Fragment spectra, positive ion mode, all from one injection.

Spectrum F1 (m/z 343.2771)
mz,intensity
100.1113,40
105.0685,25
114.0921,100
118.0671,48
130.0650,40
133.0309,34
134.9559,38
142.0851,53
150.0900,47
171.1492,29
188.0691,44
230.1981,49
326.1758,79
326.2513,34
Ion formula probably C16H35N6O2+. A better scan would help confirm this. Confidence 0.73. RT 4.9 min.
Peak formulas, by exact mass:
- 100.1113 C6H14N+
- 105.0685 C8H9+
- 114.0921 C6H12NO+
- 130.0650 C9H8N+
- 142.0851 C7H12NO2+
- 150.0900 C9H12NO+
- 171.1492 C9H19N2O+
- 188.0691 C11H10NO2+
- 230.1981 C10H24N5O+
- 326.2513 C16H32N5O2+ (loss of NH3)

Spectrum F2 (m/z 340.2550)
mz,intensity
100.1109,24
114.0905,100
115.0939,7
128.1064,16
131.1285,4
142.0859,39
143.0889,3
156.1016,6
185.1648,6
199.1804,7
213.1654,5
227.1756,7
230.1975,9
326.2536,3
Ranked ion formulas (unconfirmed): C18H34N3O3+ (score 0.13, explains 84%). Fragments with one fitting formula: 100.1109 C6H14N+. RT 5.2 min.

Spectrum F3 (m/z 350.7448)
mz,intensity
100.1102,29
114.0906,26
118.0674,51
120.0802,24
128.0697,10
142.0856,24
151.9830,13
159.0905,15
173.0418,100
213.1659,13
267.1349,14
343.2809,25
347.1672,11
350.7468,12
Fragments with one fitting formula: 100.1102 C6H14N+. RT 5.2 min.

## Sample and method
Organism: Photorhabdus or Xenorhabdus
MS platform: impact
Study design: A screen of 114 Photorhabdus and Xenorhabdus strains from Thailand, each extracted with methanol after growth in two different media. The aim is to profile the secondary metabolites of the strains.
Preparation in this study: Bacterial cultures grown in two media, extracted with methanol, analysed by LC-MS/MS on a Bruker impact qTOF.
Method: Bruker impact qTOF LC-MS/MS
Material: bacterial culture extract
Extract: methanol
Project: PhotoXeno Thai screen
